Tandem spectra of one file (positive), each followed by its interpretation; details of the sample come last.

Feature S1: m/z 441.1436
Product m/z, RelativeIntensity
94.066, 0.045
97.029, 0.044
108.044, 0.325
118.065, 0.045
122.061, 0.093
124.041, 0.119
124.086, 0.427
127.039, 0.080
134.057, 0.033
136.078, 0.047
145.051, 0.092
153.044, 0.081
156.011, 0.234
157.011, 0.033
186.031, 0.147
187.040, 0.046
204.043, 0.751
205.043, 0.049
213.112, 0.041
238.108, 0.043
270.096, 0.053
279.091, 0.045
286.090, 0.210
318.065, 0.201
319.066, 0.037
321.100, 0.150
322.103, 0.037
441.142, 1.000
[M+H]+ of C18H24N4O7S, probably Cc1cc(C)nc(NS(=O)(=O)c2ccc(NC3OC(CO)C(O)C(O)C3O)cc2)n1. Class: Benzene and substituted derivatives. Confidence 0.75. Retention 65 s.
Possible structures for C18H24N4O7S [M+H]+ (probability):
  Cc1cc(C)nc(NS(=O)(=O)c2ccc(NC3OC(CO)C(O)C(O)C3O)cc2)n1 0.75
  other 0.25
Peaks:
  97.029: C5H5O2+
  108.044: C6H6NO+
  118.065: C8H8N+
  124.086: C6H10N3+ from *Nc1nc(C)cc(C)n1
  127.039: C6H7O3+
  136.078: C5H14NOS+
  145.051: C7H5N4+
  156.011: C6H6NO2S+
  186.031: C11H6O3+•
  205.043: C10H9N2OS+
  270.096: C12H16NO6+
  318.065: C15H14N2O4S+•
  441.142: precursor

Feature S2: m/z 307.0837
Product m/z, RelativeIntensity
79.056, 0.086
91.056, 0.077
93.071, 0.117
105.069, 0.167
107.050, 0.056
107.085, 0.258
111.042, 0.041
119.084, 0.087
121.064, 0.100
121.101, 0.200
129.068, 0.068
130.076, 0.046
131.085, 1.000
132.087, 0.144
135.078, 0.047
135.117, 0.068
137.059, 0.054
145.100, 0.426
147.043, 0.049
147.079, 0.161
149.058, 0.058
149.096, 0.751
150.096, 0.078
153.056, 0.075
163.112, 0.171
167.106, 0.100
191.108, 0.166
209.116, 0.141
Tentative composition C12H19O7S+. Confidence 0.55. Retention 153 s.
Possible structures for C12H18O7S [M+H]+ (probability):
  Sulfo jasmonate, O=C(O)CC1CCC(=O)C1CC=CCCOS(=O)(=O)O 0.23
  CC(C=CCC1C(=O)CCC1CC(=O)O)OS(=O)(=O)O 0.06
  other 0.71
Peaks:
  105.069: C8H9+
  107.085: C8H11+
  119.084: C9H11+
  121.064: C8H9O+
  121.101: C9H13+
  131.085: C10H11+
  135.117: C10H15+
  137.059: C8H9O2+
  145.100: C11H13+
  147.043: C9H7O2+
  147.079: C10H11O+
  149.058: C9H9O2+
  149.096: C10H13O+
  163.112: C11H15O+
  167.106: C10H15O2+
  209.116: C12H17O3+

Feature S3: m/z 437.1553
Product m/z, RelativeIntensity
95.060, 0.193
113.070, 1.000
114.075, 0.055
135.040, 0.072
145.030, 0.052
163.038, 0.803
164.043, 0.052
Tentative formulas, best first: C20H25N2O9+, score 0.75. Top candidate: [M+H]+ of C20H24N2O9. Assuming C20H25N2O9+: main product ions: 163.038 C9H7O3+, 135.040 C3H7N2O4+, 113.070 C5H9N2O+, 95.060 C5H7N2+. Retention 164 s.

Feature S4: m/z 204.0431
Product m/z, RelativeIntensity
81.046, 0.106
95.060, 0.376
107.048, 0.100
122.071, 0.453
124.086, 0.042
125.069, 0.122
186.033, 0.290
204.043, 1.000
Ion C6H10N3O3S+, likely [M+H]+ of C6H9N3O3S; structure open. Confidence 0.89. Retention 178 s.
Peaks:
  95.060: C5H7N2+
  107.048: C5H5N3+•
  122.071: C6H8N3+
  124.086: C6H10N3+
  186.033: C6H8N3O2S+
  204.043: precursor

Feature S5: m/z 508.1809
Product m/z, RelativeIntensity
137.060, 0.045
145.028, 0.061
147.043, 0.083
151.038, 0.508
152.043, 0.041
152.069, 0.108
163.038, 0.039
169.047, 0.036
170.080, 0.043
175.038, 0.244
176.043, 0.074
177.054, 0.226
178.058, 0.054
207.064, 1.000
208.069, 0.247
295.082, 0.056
Composition C24H30NO11+; not identified further. This scan alone may not settle the call. Confidence 0.98. Retention 211 s.
Peaks:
  137.060: C8H9O2+
  145.028: C9H5O2+
  147.043: C9H7O2+
  151.038: C8H7O3+
  170.080: C8H12NO3+
  175.038: C10H7O3+
  177.054: C10H9O3+
  207.064: C11H11O4+
  295.082: C14H15O7+

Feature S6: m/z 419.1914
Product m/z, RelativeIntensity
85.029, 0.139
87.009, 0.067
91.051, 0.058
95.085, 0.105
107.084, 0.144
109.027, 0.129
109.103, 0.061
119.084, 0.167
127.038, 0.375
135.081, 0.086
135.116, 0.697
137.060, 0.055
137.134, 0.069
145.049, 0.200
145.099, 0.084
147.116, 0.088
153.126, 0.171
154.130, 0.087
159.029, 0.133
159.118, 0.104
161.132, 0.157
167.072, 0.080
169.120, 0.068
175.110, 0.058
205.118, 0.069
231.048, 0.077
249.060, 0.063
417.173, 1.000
Tentative composition C19H31O10+. Confidence 0.71. Retention 215 s.
Peaks:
  85.029: C4H5O2+
  95.085: C7H11+
  109.027: C6H5O2+
  119.084: C9H11+
  127.038: C6H7O3+
  135.116: C10H15+
  137.060: C8H9O2+
  145.049: C6H9O4+
  147.116: C11H15+
  153.126: C10H17O+
  161.132: C12H17+
  175.110: C12H15O+
  231.048: C9H11O7+
  249.060: C9H13O8+

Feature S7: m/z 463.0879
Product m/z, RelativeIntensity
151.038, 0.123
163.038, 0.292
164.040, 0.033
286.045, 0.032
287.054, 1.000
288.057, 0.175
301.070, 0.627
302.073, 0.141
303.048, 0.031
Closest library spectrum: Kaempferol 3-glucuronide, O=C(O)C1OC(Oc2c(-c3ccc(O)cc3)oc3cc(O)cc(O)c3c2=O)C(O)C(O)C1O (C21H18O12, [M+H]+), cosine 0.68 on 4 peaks; too weak to name it. Losses from the precursor: C6H8O6 to 287.054. Retention 231 s.

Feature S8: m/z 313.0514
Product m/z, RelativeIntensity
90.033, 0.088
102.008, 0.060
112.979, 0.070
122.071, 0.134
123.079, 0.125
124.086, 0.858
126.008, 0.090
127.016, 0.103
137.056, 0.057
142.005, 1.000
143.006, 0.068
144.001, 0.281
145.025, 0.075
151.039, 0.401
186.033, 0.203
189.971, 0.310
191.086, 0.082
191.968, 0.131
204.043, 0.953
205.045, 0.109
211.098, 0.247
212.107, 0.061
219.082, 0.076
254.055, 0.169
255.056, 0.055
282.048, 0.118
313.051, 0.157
Tentatively Cc1cc(C)nc(NS(=O)(=O)c2ccc(N)c(Cl)c2)n1 (C12H13ClN4O2S, [M+H]+). Class: Benzene and substituted derivatives. Confidence 0.63. Retention 254 s.
Possible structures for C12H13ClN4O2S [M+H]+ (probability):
  Cc1cc(C)nc(NS(=O)(=O)c2ccc(N)c(Cl)c2)n1 0.63
  Cc1cc(C)nc(NS(=O)(=O)c2ccc(N)cc2Cl)n1 0.05
  other 0.32
Peaks:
  90.033: C6H4N+
  112.979: C5H2ClO+
  122.071: C6H8N3+
  123.079: C6H9N3+•
  124.086: C6H10N3+
  142.005: C6H5ClNO+
  186.033: C6H8N3O2S+
  204.043: C11H9ClN2+•
  211.098: C12H11N4+
  254.055: C10H11ClN4O2+•
  313.051: precursor

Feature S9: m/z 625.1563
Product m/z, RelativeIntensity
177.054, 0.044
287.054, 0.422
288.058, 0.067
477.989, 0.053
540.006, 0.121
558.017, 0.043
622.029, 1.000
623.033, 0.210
Tentative composition C31H29O14+. This scan alone may not settle the call. Some main peaks are unassigned, so the spectrum may be mixed. Retention 262 s.

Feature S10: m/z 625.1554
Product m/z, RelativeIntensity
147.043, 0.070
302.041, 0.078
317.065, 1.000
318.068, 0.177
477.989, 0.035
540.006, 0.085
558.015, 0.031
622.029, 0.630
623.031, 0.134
[M]+ of C31H29O14; a weak lead is Petunidin 3-(6''-p-coumarylglucoside), COc1cc(-c2[o+]c3cc(O)cc(O)c3cc2OC2OC(COC(=O)C=Cc3ccc(O)cc3)C(O)C(O)C2O)cc(O)c1O or something close to it. Class: Flavonoids. Confidence 0.50. Retention 271 s.
Possible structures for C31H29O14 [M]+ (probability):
  Petunidin 3-(6''-p-coumarylglucoside), COc1cc(-c2[o+]c3cc(O)cc(O)c3cc2OC2OC(COC(=O)C=Cc3ccc(O)cc3)C(O)C(O)C2O)cc(O)c1O 0.30
  other 0.70
Peaks:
  147.043: C9H7O2+
  317.065: C16H13O7+

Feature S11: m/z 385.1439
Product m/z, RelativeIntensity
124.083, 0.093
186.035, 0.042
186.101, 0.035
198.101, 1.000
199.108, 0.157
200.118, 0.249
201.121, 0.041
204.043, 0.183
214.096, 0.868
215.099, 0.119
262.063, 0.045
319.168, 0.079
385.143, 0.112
Ion C18H21N6O2S+, likely [M+H]+ of C18H20N6O2S; structure open. Class: Benzene and substituted derivatives. Confidence 0.97. Retention 298 s.
Possible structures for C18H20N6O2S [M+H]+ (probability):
  Cc1cc(C)nc(Nc2ccc(S(=O)(=O)Nc3nc(C)cc(C)n3)cc2)n1 (in silico) 0.23
  other 0.77
Peaks:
  200.118: C12H14N3+
  214.096: C12H12N3O+
  262.063: C12H12N3O2S+
  385.143: precursor

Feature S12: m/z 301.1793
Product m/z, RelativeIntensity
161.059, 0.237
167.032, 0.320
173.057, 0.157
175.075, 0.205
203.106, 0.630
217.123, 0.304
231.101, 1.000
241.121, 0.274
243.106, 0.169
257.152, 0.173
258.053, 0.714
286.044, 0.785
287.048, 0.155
Ion C19H25O3+, likely [M+H]+ of C19H24O3; structure open. Retention 329 s.

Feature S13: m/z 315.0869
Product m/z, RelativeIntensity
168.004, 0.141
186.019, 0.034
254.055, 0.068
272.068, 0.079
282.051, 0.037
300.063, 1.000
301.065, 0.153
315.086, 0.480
Composition C17H15O6+; not identified further. This scan alone may not settle the call. Confidence 0.92. Retention 351 s.
Peaks:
  300.063: C16H12O6+•
  315.086: precursor

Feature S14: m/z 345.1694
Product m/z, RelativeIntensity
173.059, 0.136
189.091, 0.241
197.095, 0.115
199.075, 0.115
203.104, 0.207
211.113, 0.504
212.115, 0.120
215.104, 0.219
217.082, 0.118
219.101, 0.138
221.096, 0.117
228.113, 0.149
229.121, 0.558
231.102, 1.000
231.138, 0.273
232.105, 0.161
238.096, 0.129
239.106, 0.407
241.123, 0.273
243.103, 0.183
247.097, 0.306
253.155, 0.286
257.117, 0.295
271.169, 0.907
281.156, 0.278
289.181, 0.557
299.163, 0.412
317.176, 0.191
Losses from the precursor: CH2O2 to 299.163, C2H2O3 to 271.169. Retention 391 s.

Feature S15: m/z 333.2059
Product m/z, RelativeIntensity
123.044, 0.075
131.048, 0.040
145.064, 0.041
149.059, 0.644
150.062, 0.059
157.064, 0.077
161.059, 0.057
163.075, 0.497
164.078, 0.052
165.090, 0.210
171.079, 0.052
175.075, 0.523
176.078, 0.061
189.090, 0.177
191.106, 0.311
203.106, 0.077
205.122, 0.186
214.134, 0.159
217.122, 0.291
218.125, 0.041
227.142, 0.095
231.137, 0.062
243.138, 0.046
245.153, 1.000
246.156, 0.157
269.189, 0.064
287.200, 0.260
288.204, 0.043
Likely Carnosic acid, CC(C)c1cc2c(c(O)c1O)C1(C(=O)O)CCCC(C)(C)C1CC2 or a close isomer (C20H28O4, [M+H]+). Class: Prenol lipids. Confidence 0.84. Retention 430 s.
Possible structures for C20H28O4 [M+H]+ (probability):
  Carnosic acid, CC(C)c1cc2c(c(O)c1O)C1(C(=O)O)CCCC(C)(C)C1CC2 0.31
  CC(C)c1cc(O)c2c(c1O)CCC1C(C)(C)CCCC21C(=O)O 0.09
  CC(C)c1cc2c(c(O)c1O)C1(OC=O)CCCC(C)(C)C1CC2 0.09
  other 0.51
Peaks:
  123.044: C7H7O2+
  131.048: C9H7O+
  145.064: C10H9O+
  149.059: C9H9O2+
  157.064: C11H9O+
  161.059: C10H9O2+
  163.075: C10H11O2+
  165.090: C10H13O2+
  171.079: C12H11O+
  175.075: C11H11O2+
  189.090: C12H13O2+
  191.106: C12H15O2+
  203.106: C13H15O2+
  205.122: C13H17O2+
  214.134: C15H18O+•
  217.122: C14H17O2+
  227.142: C16H19O+
  231.137: C15H19O2+
  243.138: C16H19O2+
  245.153: C16H21O2+
  269.189: C19H25O+
  287.200: C19H27O2+

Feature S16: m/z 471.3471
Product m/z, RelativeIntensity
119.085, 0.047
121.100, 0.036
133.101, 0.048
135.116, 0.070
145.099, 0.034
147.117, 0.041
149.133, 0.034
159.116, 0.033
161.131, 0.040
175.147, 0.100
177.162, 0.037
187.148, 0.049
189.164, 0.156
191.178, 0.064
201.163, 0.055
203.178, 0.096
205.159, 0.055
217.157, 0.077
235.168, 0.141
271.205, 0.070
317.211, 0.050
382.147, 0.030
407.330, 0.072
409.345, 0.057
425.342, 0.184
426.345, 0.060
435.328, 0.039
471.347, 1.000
[M+H]+ of C30H46O4, probably enoxolone, CC1(C(=O)O)CCC2(C)CCC3(C)C(=CC(=O)C4C5(C)CCC(O)C(C)(C)C5CCC43C)C2C1. Class: Prenol lipids. Confidence 0.86. Retention 432 s.
Possible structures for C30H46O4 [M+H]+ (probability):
  enoxolone, CC1(C(=O)O)CCC2(C)CCC3(C)C(=CC(=O)C4C5(C)CCC(O)C(C)(C)C5CCC43C)C2C1 0.86
  other 0.14
Peaks:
  119.085: C9H11+
  121.100: C9H13+
  133.101: C10H13+
  135.116: C10H15+
  149.133: C11H17+
  159.116: C12H15+
  161.131: C12H17+
  175.147: C13H19+
  187.148: C14H19+
  189.164: C14H21+
  191.178: C14H23+
  201.163: C15H21+
  203.178: C15H23+
  205.159: C14H21O+
  217.157: C15H21O+
  235.168: C15H23O2+
  271.205: C19H27O+
  317.211: C20H29O3+
  407.330: C29H43O+
  409.345: C29H45O+
  471.347: precursor

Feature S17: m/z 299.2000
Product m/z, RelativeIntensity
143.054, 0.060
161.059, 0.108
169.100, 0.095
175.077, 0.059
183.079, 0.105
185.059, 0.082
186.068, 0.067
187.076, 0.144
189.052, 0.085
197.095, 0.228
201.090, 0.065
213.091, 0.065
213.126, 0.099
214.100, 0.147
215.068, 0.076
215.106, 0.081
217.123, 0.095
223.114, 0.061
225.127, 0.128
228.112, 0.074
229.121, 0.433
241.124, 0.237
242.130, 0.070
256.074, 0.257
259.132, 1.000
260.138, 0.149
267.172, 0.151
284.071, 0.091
Composition C20H27O2+; not identified further. Retention 437 s.

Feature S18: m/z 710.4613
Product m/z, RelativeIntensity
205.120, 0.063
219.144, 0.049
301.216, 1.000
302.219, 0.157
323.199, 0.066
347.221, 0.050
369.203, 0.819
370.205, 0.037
Tentative composition C42H64NO8+. This ion alone may not settle the call. Confidence 0.81. Retention 453 s.
Peaks:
  205.120: C13H17O2+
  301.216: C20H29O2+
  323.199: C22H27O2+
  347.221: C21H31O4+
  369.203: C23H29O4+

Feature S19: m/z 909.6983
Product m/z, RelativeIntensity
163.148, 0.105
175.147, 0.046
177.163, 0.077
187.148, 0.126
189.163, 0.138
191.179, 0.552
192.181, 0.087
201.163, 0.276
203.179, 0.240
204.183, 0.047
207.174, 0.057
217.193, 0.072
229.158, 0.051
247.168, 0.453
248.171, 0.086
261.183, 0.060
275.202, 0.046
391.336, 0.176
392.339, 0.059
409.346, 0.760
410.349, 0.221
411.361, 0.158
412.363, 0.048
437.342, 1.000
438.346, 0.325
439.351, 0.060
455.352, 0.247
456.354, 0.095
Tentative composition C60H93O6+. Confidence 0.86. Retention 484 s.
Peaks:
  163.148: C12H19+
  175.147: C13H19+
  177.163: C13H21+
  187.148: C14H19+
  189.163: C14H21+
  191.179: C14H23+
  201.163: C15H21+
  203.179: C15H23+
  207.174: C14H23O+
  217.193: C16H25+
  229.158: C16H21O+
  247.168: C16H23O2+
  261.183: C17H25O2+
  391.336: C29H43+
  409.346: C29H45O+
  411.361: C29H47O+
  437.342: C30H45O2+
  455.352: C30H47O3+

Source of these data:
Source given for the study: food metagenome
Instrument: maXis
Food source: plant
Extract: ethanol-water (19:1)
Method: C18 reverse phase UHPLC, maXis Impact HD, ESI positive, LC-MS/MS
Material: dried rosemary
Study: GFOP - Food - Italy - Italy plate1
Tags: food, Italy
Repository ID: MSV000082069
